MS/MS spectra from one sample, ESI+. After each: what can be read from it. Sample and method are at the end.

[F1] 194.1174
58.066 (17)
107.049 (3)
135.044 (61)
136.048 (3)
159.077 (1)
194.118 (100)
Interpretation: Tentatively (4-carboxyphenyl)methyl-trimethylazanium, C[N+](C)(C)Cc1ccc(C(=O)O)cc1 (C11H16NO2, [M]+). Retention 459 s.
Candidates for C11H16NO2 [M]+, with the chance of each: 58% (4-carboxyphenyl)methyl-trimethylazanium, C[N+](C)(C)Cc1ccc(C(=O)O)cc1; 6% (3-carboxyphenyl)methyl-trimethylazanium, C[N+](C)(C)Cc1cccc(C(=O)O)c1; 36% none of these
Assigned peaks: 58.066 C3H8N+; 107.049 C7H7O+ (loss of C4H9NO); 135.044 C8H7O2+ (loss of C3H9N); 194.118 C11H16NO2+ precursor

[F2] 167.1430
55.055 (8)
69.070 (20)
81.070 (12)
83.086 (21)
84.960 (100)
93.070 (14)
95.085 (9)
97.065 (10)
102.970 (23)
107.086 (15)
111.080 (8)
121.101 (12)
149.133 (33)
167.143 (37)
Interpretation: Ion formula C11H19O+; adduct and structure open. Retention 322 s.
Assigned peaks: 55.055 C4H7+; 69.070 C5H9+ (loss of C6H10O); 81.070 C6H9+ (loss of C5H10O); 83.086 C6H11+ (loss of C5H8O); 93.070 C7H9+ (loss of C4H10O); 95.085 C7H11+ (loss of C4H8O); 97.065 C6H9O+ (loss of C5H10); 107.086 C8H11+ (loss of C3H8O); 111.080 C7H11O+ (loss of C4H8); 121.101 C9H13+ (loss of C2H6O); 149.133 C11H17+ (loss of H2O); 167.143 C11H19O+ precursor

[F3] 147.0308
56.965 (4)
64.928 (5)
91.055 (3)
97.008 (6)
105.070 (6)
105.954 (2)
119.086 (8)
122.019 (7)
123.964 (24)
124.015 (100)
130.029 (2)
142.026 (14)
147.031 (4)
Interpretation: Unassigned. Retention 419 s.

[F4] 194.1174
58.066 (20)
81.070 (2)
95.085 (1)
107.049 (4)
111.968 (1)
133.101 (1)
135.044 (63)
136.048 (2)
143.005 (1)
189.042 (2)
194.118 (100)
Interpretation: Tentatively (4-carboxyphenyl)methyl-trimethylazanium, C[N+](C)(C)Cc1ccc(C(=O)O)cc1 (C11H16NO2, [M]+). Retention 429 s.
Candidates for C11H16NO2 [M]+, with the chance of each: 58% (4-carboxyphenyl)methyl-trimethylazanium, C[N+](C)(C)Cc1ccc(C(=O)O)cc1; 6% (3-carboxyphenyl)methyl-trimethylazanium, C[N+](C)(C)Cc1cccc(C(=O)O)c1; 36% none of these
Assigned peaks: 58.066 C3H8N+; 107.049 C7H7O+ (loss of C4H9NO); 135.044 C8H7O2+ (loss of C3H9N); 194.118 C11H16NO2+ precursor

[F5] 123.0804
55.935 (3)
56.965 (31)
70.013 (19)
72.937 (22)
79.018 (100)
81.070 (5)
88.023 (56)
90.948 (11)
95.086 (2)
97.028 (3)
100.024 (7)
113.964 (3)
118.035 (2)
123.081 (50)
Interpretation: C8H11O+; most likely C8H10O as [M+H]+. No structure assigned. Retention 405 s.

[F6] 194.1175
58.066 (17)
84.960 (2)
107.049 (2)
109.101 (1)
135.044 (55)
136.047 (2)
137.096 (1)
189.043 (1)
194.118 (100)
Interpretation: Tentatively (4-carboxyphenyl)methyl-trimethylazanium, C[N+](C)(C)Cc1ccc(C(=O)O)cc1 (C11H16NO2, [M]+). Retention 398 s.
Candidates for C11H16NO2 [M]+, with the chance of each: 57% (4-carboxyphenyl)methyl-trimethylazanium, C[N+](C)(C)Cc1ccc(C(=O)O)cc1; 6% (3-carboxyphenyl)methyl-trimethylazanium, C[N+](C)(C)Cc1cccc(C(=O)O)c1; 37% none of these
Assigned peaks: 58.066 C3H8N+; 107.049 C7H7O+ (loss of C4H9NO); 135.044 C8H7O2+ (loss of C3H9N); 194.118 C11H16NO2+ precursor

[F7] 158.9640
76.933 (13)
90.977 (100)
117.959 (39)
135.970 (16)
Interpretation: Reads as inorganic or metal-containing ion. Retention 443 s.

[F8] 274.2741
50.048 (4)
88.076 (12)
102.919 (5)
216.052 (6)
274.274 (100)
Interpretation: Ion formula C16H36NO2+; adduct and structure open. Retention 406 s.

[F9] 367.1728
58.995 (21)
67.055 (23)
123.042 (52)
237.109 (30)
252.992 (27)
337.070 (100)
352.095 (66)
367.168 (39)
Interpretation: Best ion formula, uncertain: C17H28NaO7+. This ion alone may not settle the call. Retention 381 s.

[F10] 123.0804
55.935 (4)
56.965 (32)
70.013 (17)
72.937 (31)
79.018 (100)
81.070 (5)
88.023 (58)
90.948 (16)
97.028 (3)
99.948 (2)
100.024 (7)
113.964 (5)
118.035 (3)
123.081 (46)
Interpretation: C8H11O+; most likely C8H10O as [M+H]+. No structure assigned. Some main peaks are unassigned, so the spectrum may be mixed. Retention 374 s.

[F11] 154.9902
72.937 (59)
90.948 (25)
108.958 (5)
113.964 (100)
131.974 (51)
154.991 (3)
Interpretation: Reads as inorganic or metal-containing ion. Retention 366 s.

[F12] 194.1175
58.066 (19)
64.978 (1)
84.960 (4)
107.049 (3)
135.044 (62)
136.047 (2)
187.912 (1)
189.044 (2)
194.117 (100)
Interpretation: Tentatively (4-carboxyphenyl)methyl-trimethylazanium, C[N+](C)(C)Cc1ccc(C(=O)O)cc1 (C11H16NO2, [M]+). Retention 368 s.
Candidates for C11H16NO2 [M]+, with the chance of each: 57% (4-carboxyphenyl)methyl-trimethylazanium, C[N+](C)(C)Cc1ccc(C(=O)O)cc1; 6% (3-carboxyphenyl)methyl-trimethylazanium, C[N+](C)(C)Cc1cccc(C(=O)O)c1; 37% none of these
Assigned peaks: 58.066 C3H8N+; 107.049 C7H7O+ (loss of C4H9NO); 135.044 C8H7O2+ (loss of C3H9N); 194.117 C11H16NO2+ precursor

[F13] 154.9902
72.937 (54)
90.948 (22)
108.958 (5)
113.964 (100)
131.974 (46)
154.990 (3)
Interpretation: Reads as inorganic or metal-containing ion. Retention 434 s.

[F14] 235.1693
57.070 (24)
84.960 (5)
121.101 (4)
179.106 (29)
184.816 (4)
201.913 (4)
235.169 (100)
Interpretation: [M+H]+ of C15H22O2, probably 3,5-Ditert-butyl-4-hydroxybenzaldehyde, CC(C)(C)c1cc(C=O)cc(C(C)(C)C)c1O. Retention 373 s.
Candidates for C15H22O2 [M+H]+, with the chance of each: 86% 3,5-Ditert-butyl-4-hydroxybenzaldehyde, CC(C)(C)c1cc(C=O)cc(C(C)(C)C)c1O; 6% 3,5-Di-tert-butylsalicylaldehyde, CC(C)(C)c1cc(C=O)c(O)c(C(C)(C)C)c1; 8% none of these
Assigned peaks: 57.070 C4H9+ from *C(C)(C)C; 121.101 C9H13+; 179.106 C11H15O2+ from *c1cc(C=O)cc(C(C)(C)C)c1O; 235.169 C15H23O2+ precursor

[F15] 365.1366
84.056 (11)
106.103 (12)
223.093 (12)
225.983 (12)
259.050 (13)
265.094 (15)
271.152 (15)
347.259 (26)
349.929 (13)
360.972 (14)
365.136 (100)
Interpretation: Best ion formula, uncertain: C20H22NaO5+. A better scan would help confirm this. Retention 386 s.

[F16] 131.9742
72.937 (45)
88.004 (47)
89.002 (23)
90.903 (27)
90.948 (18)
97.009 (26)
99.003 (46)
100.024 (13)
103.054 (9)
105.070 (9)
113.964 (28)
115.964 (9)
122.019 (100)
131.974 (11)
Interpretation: Reads as inorganic or metal-containing ion. Retention 349 s.

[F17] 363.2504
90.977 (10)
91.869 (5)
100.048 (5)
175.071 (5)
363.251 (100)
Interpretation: Ion formula C20H36NaO4+; adduct and structure open. A better scan would help confirm this. Retention 320 s.

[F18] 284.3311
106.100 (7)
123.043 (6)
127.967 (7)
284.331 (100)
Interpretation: Best ion formula, uncertain: C19H42N+. Retention 436 s.

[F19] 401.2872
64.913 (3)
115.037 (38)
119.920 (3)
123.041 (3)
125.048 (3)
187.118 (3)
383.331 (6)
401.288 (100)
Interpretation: C20H42NaO6+; most likely C20H42O6 as [M+Na]+. No structure assigned. A better scan would help confirm this. Retention 361 s.
Assigned peaks: 115.037 C3H8NaO3+; 401.288 C20H42NaO6+ precursor

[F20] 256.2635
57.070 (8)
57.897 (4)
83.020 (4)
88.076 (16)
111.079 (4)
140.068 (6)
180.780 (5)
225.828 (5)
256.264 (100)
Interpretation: [M+H]+ of C16H33NO; a weak lead is 4-Dodecylmorpholine, CCCCCCCCCCCCN1CCOCC1 or something close to it. Retention 451 s.

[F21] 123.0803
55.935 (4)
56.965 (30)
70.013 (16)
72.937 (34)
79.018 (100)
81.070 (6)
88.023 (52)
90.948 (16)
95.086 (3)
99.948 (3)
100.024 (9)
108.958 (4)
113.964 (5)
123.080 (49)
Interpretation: C8H11O+; most likely C8H10O as [M+H]+. No structure assigned. Retention 344 s.

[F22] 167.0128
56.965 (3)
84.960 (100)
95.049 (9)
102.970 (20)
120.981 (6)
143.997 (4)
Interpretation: Reads as inorganic or metal-containing ion. Retention 335 s.

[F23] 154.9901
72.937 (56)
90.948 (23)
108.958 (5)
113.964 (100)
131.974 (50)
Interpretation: Reads as inorganic or metal-containing ion. Retention 335 s.

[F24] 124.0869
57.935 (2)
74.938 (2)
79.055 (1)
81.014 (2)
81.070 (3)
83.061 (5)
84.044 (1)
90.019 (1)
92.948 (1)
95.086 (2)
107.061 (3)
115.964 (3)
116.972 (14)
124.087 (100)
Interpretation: Ion formula C6H10N3+; adduct and structure open. Retention 466 s.

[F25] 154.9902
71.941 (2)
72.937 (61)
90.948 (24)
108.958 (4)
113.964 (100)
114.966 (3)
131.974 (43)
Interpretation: Reads as inorganic or metal-containing ion. Retention 396 s.

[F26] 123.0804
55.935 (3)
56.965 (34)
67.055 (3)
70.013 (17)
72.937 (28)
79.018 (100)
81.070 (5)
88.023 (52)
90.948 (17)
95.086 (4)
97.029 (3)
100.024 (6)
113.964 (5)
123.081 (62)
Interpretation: C8H11O+; most likely C8H10O as [M+H]+. No structure assigned. Retention 435 s.

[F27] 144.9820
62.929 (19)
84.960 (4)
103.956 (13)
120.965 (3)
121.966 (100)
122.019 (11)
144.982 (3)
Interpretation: Reads as inorganic or metal-containing ion. Retention 465 s.

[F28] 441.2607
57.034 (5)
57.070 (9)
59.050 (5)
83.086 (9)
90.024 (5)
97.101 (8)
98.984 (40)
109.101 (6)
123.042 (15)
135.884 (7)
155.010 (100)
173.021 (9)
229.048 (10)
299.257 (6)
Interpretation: A weak lead: LPG O-14:1, C20H41O8P, [M+H]+. Retention 355 s.
Assigned peaks: 57.034 C3H5O+; 57.070 C4H9+; 59.050 C3H7O+; 83.086 C6H11+; 97.101 C7H13+; 98.984 H4O4P+; 109.101 C8H13+; 155.010 C3H8O5P+; 173.021 C3H10O6P+; 229.048 C6H14O7P+; 299.257 C18H35O3+

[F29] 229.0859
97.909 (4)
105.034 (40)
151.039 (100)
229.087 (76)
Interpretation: [M+H]+ of C14H12O3; a weak lead is oxybenzone, COc1ccc(C(=O)c2ccccc2)c(O)c1 or something close to it. Class: Benzene and substituted derivatives. Retention 344 s.
Candidates for C14H12O3 [M+H]+, with the chance of each: 48% oxybenzone, COc1ccc(C(=O)c2ccccc2)c(O)c1; 5% (4-hydroxy-3-methoxyphenyl)-phenylmethanone, COc1cc(C(=O)c2ccccc2)ccc1O; 4% (2-hydroxy-5-methoxyphenyl)-phenylmethanone, COc1ccc(O)c(C(=O)c2ccccc2)c1; 43% none of these
Assigned peaks: 105.034 C7H5O+; 151.039 C8H7O3+ (loss of C6H6); 229.087 C14H13O3+ precursor

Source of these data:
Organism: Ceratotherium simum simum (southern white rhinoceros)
Mass spectrometer: Q Exactive
Study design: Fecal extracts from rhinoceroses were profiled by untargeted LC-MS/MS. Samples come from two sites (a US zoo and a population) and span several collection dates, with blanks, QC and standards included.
Run details: method: C18 reverse phase, positive ESI, Q Exactive; latitude and longitude as deposited: 32.88 N, 117.23 W; health: healthy; setting: zoo; sex: female; extract: methanol-water (1:1); material: feces
Data set: SD Zoo - Rhino fecal samples 2019
